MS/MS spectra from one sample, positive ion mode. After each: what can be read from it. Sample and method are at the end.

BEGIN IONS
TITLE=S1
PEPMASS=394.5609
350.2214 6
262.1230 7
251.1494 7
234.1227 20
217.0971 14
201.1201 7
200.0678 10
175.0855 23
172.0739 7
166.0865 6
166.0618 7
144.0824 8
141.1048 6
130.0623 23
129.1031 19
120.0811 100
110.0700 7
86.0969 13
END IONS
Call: Fragments with one fitting formula: 166.0865 C9H12NO2+, 120.0811 C8H10N+, 86.0969 C5H12N+. Often a marker: 120.0811 (phenylalanine immonium); isomers are possible. Observed at 225 s.

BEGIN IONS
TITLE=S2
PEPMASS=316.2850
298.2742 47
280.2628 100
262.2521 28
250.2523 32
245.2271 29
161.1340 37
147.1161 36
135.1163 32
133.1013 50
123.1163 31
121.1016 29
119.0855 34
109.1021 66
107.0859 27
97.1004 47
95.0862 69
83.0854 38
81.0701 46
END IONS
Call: Composition C18H38NO3+; not identified further. Observed at 369 s.
Peaks:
298.2742 C18H36NO2+ loss of H2O
250.2523 C17H32N+ loss of CH6O3
245.2271 C18H29+ loss of H9NO3
147.1161 C11H15+
135.1163 C10H15+
133.1013 C10H13+
123.1163 C9H15+
121.1016 C9H13+
119.0855 C9H11+
109.1021 C8H13+
107.0859 C8H11+
97.1004 C7H13+
95.0862 C7H11+
83.0854 C6H11+
81.0701 C6H9+

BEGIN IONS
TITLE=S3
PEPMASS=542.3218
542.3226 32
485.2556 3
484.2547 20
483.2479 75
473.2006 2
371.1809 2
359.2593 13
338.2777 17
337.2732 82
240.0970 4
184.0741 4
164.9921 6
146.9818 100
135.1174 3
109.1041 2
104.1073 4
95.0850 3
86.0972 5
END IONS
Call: Likely formula C26H50NO7P ([M+Na]+, ion C26H50NNaO7P+). Likely class: Glycerophospholipids. Observed at 404 s.
Peaks:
542.3226 C26H50NNaO7P+ precursor
483.2479 C23H41NaO7P+ loss of C3H9N
359.2593 C23H35O3+
337.2732 C21H37O3+
164.9921 C2H7NaO5P+
146.9818 C2H5NaO4P+
86.0972 C5H12N+

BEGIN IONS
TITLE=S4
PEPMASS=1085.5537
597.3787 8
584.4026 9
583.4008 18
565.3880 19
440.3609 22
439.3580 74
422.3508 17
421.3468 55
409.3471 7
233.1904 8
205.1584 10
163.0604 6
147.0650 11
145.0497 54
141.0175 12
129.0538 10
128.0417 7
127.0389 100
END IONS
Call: [M+H]+ of C54H84O22; a weak lead is CC1=C(O)C(=O)CC(OC2CC(C)(C)CC3C4=CCC5C6(C)CCC(OC7OC(C(=O)O)C(O)C(O)C7OC7OC(CO)C(O)C(O)C7OC7OC(CO)C(O)C(O)C7O)C(C)(CO)C6CCC5(C)C4(C)CCC23C)O1 or something close to it. Observed at 317 s.
Peaks:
597.3787 C36H53O7+
439.3580 C30H47O2+
421.3468 C30H45O+
409.3471 C29H45O+
233.1904 C16H25O+
205.1584 C14H21O+
163.0604 C6H11O5+
147.0650 C6H11O4+
145.0497 C6H9O4+
141.0175 C6H5O4+
129.0538 C6H9O3+
127.0389 C6H7O3+

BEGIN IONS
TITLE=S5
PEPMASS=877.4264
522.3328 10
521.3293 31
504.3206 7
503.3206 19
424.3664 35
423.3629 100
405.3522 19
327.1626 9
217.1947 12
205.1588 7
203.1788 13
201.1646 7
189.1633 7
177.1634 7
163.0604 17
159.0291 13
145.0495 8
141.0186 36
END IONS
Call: Likely formula C42H68O17S ([M+H]+, ion C42H69O17S+). Likely class: Prenol lipids. Observed at 287 s.
Peaks:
521.3293 C30H49O5S+
423.3629 C30H47O+
405.3522 C30H45+
327.1626 C17H27O4S+
217.1947 C16H25+
205.1588 C14H21O+
203.1788 C15H23+
201.1646 C15H21+
189.1633 C14H21+
177.1634 C13H21+
163.0604 C6H11O5+
159.0291 C6H7O5+
145.0495 C6H9O4+
141.0186 C6H5O4+

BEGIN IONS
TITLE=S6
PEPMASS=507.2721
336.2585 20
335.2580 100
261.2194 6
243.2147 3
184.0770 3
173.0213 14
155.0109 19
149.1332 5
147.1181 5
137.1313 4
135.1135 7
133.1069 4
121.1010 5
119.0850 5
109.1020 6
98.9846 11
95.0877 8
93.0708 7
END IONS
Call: Probably LPG 18:3, C24H43O9P, as [M+H]+. Observed at 395 s.
Peaks:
335.2580 C21H35O3+
173.0213 C3H10O6P+
155.0109 C3H8O5P+
149.1332 C11H17+
121.1010 C9H13+
119.0850 C9H11+
109.1020 C8H13+
98.9846 H4O4P+
93.0708 C7H9+

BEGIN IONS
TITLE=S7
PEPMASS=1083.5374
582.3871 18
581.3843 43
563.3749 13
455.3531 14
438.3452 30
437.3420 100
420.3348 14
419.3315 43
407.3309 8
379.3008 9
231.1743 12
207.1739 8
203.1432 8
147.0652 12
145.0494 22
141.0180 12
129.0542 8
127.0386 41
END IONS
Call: [M+H]+ of C54H82O22; a weak lead is CC1=C(O)C(=O)CC(OC2CC(C)(C)CC3C4=CCC5C6(C)CCC(OC7OC(C(=O)O)C(O)C(O)C7OC7OC(CO)C(O)C(O)C7OC7OC(C)C(O)C(O)C7O)C(C)(CO)C6CCC5(C)C4(C)CCC23C=O)O1 or something close to it. Likely class: Prenol lipids. Observed at 325 s.
Candidates, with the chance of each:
CC1=C(O)C(=O)CC(OC2CC(C)(C)CC3C4=CCC5C6(C)CCC(OC7OC(C(=O)O)C(O)C(O)C7OC7OC(CO)C(O)C(O)C7OC7OC(C)C(O)C(O)C7O)C(C)(CO)C6CCC5(C)C4(C)CCC23C=O)O1 as [M+H]+ 16%
CC1OC(OC2C(OC3C(OC4CCC5(C)C(CCC6(C)C5CC=C5C7CC(C)(COC8OC(CO)C(O)C(O)C8O)CC(=O)C7(C)CCC56C)C4(C)CO)OC(C(=O)O)C(O)C3O)OC(CO)C(O)C2O)C(O)C(O)C1O as [M+H-2H2O]+ 3%
none of these 81%
Peaks:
455.3531 C30H47O3+
437.3420 C30H45O2+
419.3315 C30H43O+
407.3309 C29H43O+
379.3008 C27H39O+
231.1743 C16H23O+
207.1739 C14H23O+
203.1432 C14H19O+
147.0652 C6H11O4+
145.0494 C6H9O4+
141.0180 C6H5O4+
129.0542 C6H9O3+
127.0386 C6H7O3+

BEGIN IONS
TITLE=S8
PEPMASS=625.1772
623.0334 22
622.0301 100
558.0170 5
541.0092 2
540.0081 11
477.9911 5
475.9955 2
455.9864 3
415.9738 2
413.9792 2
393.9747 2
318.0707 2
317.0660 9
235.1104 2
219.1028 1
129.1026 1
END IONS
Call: Composition C28H33O16+; not identified further. Some main peaks are unassigned, so the spectrum may be mixed. Observed at 241 s.

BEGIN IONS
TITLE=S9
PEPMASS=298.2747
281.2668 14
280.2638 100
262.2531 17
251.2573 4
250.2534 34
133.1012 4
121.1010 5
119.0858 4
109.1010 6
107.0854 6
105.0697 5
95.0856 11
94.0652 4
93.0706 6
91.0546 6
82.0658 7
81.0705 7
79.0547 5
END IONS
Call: Tentatively the lipid SPB 18:2;O2 (C18H35NO2, [M+H]+). Observed at 379 s.
Peaks:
280.2638 C18H34NO+ loss of H2O
262.2531 C18H32N+ loss of 2 H2O
250.2534 C17H32N+ loss of CH4O2
133.1012 C10H13+
121.1010 C9H13+
119.0858 C9H11+
109.1010 C8H13+
107.0854 C8H11+
105.0697 C8H9+
95.0856 C7H11+
94.0652 C6H8N+
93.0706 C7H9+
91.0546 C7H7+
82.0658 C5H8N+
81.0705 C6H9+
79.0547 C6H7+

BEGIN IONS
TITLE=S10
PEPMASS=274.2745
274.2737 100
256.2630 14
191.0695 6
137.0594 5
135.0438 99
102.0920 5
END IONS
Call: Composition C16H36NO2+; not identified further. Observed at 349 s.

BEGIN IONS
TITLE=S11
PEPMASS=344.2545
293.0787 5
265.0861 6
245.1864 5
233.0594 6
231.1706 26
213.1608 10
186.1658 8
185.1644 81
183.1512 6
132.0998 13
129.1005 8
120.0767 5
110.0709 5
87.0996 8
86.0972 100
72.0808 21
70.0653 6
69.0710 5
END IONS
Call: [M+H]+ of C17H33N3O4; a weak lead is Val-Leu-Ile, CCC(C)C(NC(=O)C(CC(C)C)NC(=O)C(N)C(C)C)C(=O)O or something close to it. Likely class: Polypeptides. Observed at 222 s.
Candidates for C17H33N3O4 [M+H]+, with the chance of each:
Val-Ile-Ile, CCC(C)C(NC(=O)C(NC(=O)C(N)C(C)C)C(C)CC)C(=O)O 6%
Val-Ile-Leu, CCC(C)C(NC(=O)C(N)C(C)C)C(=O)NC(CC(C)C)C(=O)O 4%
Val-Leu-Ile, CCC(C)C(NC(=O)C(CC(C)C)NC(=O)C(N)C(C)C)C(=O)O 3%
none of these 87%
Peaks:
245.1864 C12H25N2O3+ loss of C5H9NO
231.1706 C11H23N2O3+
213.1608 C11H21N2O2+
185.1644 C10H21N2O+
120.0767 C3H10N3O2+
110.0709 C5H8N3+
86.0972 C5H12N+
72.0808 C4H10N+
70.0653 C4H8N+

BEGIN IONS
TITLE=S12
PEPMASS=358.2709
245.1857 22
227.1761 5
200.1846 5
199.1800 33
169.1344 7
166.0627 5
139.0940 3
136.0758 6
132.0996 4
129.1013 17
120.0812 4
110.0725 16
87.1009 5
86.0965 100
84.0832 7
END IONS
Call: Likely formula C18H35N3O4 ([M+H]+, ion C18H36N3O4+). Observed at 233 s.
Candidates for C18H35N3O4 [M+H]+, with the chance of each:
Leu-leu-leu, CC(C)CC(N)C(=O)NC(CC(C)C)C(=O)NC(CC(C)C)C(=O)O 15%
Ile-Ile-Ile, CCC(C)C(N)C(=O)NC(C(=O)NC(C(=O)O)C(C)CC)C(C)CC 4%
none of these 81%
Peaks:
245.1857 C12H25N2O3+
227.1761 C12H23N2O2+
199.1800 C11H23N2O+
169.1344 C9H17N2O+
136.0758 C8H10NO+
120.0812 C8H10N+
86.0965 C5H12N+

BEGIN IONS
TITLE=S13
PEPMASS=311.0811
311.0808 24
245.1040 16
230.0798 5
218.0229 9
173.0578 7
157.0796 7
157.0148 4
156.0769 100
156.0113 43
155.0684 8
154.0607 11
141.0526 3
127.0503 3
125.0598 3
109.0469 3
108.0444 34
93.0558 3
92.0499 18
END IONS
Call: Likely Sulfadimethoxine, COc1cc(NS(=O)(=O)c2ccc(N)cc2)nc(OC)n1 (C12H14N4O4S, [M+H]+). Likely class: Benzene and substituted derivatives. Observed at 261 s.
Candidates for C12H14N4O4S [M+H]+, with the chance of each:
Sulfadimethoxine, COc1cc(NS(=O)(=O)c2ccc(N)cc2)nc(OC)n1 79%
sulphamoprine, COc1cc(OC)nc(NS(=O)(=O)c2ccc(N)cc2)n1 9%
Sulfadoxine, COc1ncnc(NS(=O)(=O)c2ccc(N)cc2)c1OC 5%
none of these 7%
Peaks:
311.0808 C12H15N4O4S+ precursor
245.1040 C12H13N4O2+ loss of H2O2S
218.0229 C6H8N3O4S+ (piece *S(=O)(=O)Nc1cc(OC)nc(OC)n1)
156.0769 C6H10N3O2+ (piece *Nc1cc(OC)nc(OC)n1)
156.0113 C6H6NO2S+ (piece *S(=O)(=O)c1ccc(N)cc1)
154.0607 C6H8N3O2+ (piece *Nc1cc(OC)nc(OC)n1)
108.0444 C6H6NO+
92.0499 C6H6N+ (piece *c1ccc(N)cc1)

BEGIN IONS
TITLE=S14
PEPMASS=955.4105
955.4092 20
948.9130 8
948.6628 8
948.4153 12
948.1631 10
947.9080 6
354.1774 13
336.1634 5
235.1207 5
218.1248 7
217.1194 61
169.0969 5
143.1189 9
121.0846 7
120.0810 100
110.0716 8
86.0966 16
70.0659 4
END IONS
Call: Fragments with one fitting formula: 120.0810 C8H10N+, 110.0716 C5H8N3+, 86.0966 C5H12N+. Often a marker: 120.0810 (phenylalanine immonium), 86.0966 (leucine or isoleucine immonium); isomers are possible. Observed at 300 s.

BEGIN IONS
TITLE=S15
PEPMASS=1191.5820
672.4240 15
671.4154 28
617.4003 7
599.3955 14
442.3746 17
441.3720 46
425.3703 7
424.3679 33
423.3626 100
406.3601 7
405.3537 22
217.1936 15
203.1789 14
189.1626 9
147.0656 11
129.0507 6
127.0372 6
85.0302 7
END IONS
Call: Composition C57H91O26+; not identified further. Likely class: Prenol lipids. A better scan would help confirm this. Observed at 305 s.
Peaks:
672.4240 C39H60O9+•
441.3720 C30H49O2+
423.3626 C30H47O+
203.1789 C15H23+
147.0656 C6H11O4+

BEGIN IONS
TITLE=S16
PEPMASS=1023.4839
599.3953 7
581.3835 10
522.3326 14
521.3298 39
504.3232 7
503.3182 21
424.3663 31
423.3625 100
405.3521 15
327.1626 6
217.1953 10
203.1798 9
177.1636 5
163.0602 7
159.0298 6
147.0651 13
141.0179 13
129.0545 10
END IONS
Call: Likely formula C48H78O21S ([M+H]+, ion C48H79O21S+). Observed at 282 s.
Peaks:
599.3953 C36H55O7+
581.3835 C36H53O6+
503.3182 C30H47O4S+
423.3625 C30H47O+
405.3521 C30H45+
327.1626 C17H27O4S+
217.1953 C16H25+
203.1798 C15H23+
177.1636 C13H21+
163.0602 C6H11O5+
159.0298 C6H7O5+
147.0651 C6H11O4+
141.0179 C6H5O4+
129.0545 C6H9O3+

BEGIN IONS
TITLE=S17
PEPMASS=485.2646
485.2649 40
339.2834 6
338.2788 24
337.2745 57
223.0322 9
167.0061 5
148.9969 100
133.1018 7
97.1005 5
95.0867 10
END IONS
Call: [M+Na]+ of C23H43O7P; a weak lead is CCCCCC=CCC=CCCCCCCCC(=O)OCC(O)COP(=O)(O)OCC or something close to it. Likely class: Glycerophospholipids. Observed at 449 s.
Candidates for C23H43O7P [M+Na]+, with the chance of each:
CCCCCC=CCC=CCCCCCCCC(=O)OCC(O)COP(=O)(O)OCC 35%
CCCCCC=CCC=CCCCCCCCC(=O)OCC(O)COP(=O)(OC)OC (in silico) 7%
none of these 58%
Peaks:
485.2649 C23H43NaO7P+ precursor
337.2745 C21H37O3+
148.9969 C2H7NaO4P+
133.1018 C10H13+
97.1005 C7H13+

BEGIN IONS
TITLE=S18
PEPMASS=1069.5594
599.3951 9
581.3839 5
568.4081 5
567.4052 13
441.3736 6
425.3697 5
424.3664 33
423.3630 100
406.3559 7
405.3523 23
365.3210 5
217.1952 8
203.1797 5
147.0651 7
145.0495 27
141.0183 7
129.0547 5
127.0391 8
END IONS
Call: [M+H]+ of C54H84O21; probably Soyasaponin bg, CC1=C(O)C(=O)CC(OC2CC(C)(C)CC3C4=CCC5C6(C)CCC(OC7OC(C(=O)O)C(O)C(O)C7OC7OC(CO)C(O)C(O)C7OC7OC(C)C(O)C(O)C7O)C(C)(CO)C6CCC5(C)C4(C)CCC23C)O1 or a near isomer. Observed at 365 s.
Candidates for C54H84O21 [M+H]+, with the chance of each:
Soyasaponin bg, CC1=C(O)C(=O)CC(OC2CC(C)(C)CC3C4=CCC5C6(C)CCC(OC7OC(C(=O)O)C(O)C(O)C7OC7OC(CO)C(O)C(O)C7OC7OC(C)C(O)C(O)C7O)C(C)(CO)C6CCC5(C)C4(C)CCC23C)O1 72%
none of these 28%
Peaks:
599.3951 C36H55O7+
441.3736 C30H49O2+
423.3630 C30H47O+
405.3523 C30H45+
365.3210 C27H41+
217.1952 C16H25+
203.1797 C15H23+
147.0651 C6H11O4+
145.0495 C6H9O4+
141.0183 C6H5O4+
129.0547 C6H9O3+
127.0391 C6H7O3+

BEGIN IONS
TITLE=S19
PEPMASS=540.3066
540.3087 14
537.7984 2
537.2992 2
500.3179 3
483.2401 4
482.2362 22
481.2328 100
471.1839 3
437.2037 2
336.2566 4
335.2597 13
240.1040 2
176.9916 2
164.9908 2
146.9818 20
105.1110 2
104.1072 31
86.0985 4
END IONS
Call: Likely formula C26H48NO7P ([M+Na]+, ion C26H48NNaO7P+). Likely class: Glycerophospholipids. Observed at 392 s.
Peaks:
540.3087 C26H48NNaO7P+ precursor
481.2328 C23H39NaO7P+ loss of C3H9N
146.9818 C2H5NaO4P+
104.1072 C5H14NO+

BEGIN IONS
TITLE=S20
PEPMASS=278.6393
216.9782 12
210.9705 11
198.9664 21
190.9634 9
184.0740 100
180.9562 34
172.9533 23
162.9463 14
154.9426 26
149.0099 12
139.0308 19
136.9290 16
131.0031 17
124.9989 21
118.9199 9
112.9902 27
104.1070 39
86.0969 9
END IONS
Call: No confident match or formula. Observed at 392 s.

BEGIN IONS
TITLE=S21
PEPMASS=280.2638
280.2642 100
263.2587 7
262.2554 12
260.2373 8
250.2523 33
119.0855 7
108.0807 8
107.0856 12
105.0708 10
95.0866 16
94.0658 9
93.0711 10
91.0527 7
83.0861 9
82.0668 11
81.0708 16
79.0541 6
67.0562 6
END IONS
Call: Tentatively the lipid SPB 18:2;O2 (C18H35NO2, [M+H-H2O]+). A better scan would help confirm this. Observed at 380 s.
Peaks:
280.2642 C18H34NO+ precursor
250.2523 C17H32N+ loss of CH2O
119.0855 C9H11+
108.0807 C7H10N+
107.0856 C8H11+
105.0708 C8H9+
95.0866 C7H11+
94.0658 C6H8N+
83.0861 C6H11+
81.0708 C6H9+
79.0541 C6H7+

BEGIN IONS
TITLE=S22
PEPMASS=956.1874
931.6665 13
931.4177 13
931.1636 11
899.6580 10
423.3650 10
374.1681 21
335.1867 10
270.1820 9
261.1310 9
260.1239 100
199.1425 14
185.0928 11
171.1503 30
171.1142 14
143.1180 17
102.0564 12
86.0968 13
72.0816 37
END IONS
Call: Fragments with one fitting formula: 143.1180 C7H15N2O+, 86.0968 C5H12N+. Observed at 346 s.

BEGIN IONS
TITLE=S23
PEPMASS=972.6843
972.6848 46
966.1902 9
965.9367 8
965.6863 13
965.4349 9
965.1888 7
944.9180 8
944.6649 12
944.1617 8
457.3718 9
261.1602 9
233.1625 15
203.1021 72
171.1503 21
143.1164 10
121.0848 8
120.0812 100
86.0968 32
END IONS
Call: Fragments with one fitting formula: 120.0812 C8H10N+, 86.0968 C5H12N+. Often a marker: 120.0812 (phenylalanine immonium), 86.0968 (leucine or isoleucine immonium); isomers are possible. Observed at 312 s.

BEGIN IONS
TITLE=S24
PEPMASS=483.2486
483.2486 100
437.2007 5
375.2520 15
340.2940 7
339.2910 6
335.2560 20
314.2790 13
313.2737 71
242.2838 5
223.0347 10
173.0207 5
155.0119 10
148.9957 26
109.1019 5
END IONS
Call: Likely formula C23H41O7P ([M+Na]+, ion C23H41NaO7P+). Likely class: Glycerophospholipids. Observed at 430 s.
Candidates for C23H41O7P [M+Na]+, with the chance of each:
CCC=CCC=CCC=CCCCCCCCC(=O)OCC(O)COP(=O)(O)OCC 49%
none of these 51%
Peaks:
483.2486 C23H41NaO7P+ precursor
375.2520 C21H36NaO4+
335.2560 C19H36NaO3+
313.2737 C19H37O3+
223.0347 C5H13NaO6P+
109.1019 C8H13+

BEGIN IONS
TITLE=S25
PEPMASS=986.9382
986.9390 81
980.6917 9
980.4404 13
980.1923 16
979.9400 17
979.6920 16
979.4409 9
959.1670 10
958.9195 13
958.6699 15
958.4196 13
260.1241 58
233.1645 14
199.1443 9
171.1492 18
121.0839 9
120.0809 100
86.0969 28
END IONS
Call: Fragments with one fitting formula: 171.1492 C9H19N2O+, 120.0809 C8H10N+, 86.0969 C5H12N+. Often a marker: 120.0809 (phenylalanine immonium), 86.0969 (leucine or isoleucine immonium); isomers are possible. Observed at 310 s.

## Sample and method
Source given for the study: food metagenome
Mass spectrometer: maXis
Method: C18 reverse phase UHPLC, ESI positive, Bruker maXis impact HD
Material: Beans_string_green_cooked_NS_as_to_form_fat_not_added_in_cooking
Setting: solid material, frozen
Food category: food_source_plant
Extract: ethanol-water (19:1)
Data set: GFOP - Food - Beverage - Data set 1
Tags: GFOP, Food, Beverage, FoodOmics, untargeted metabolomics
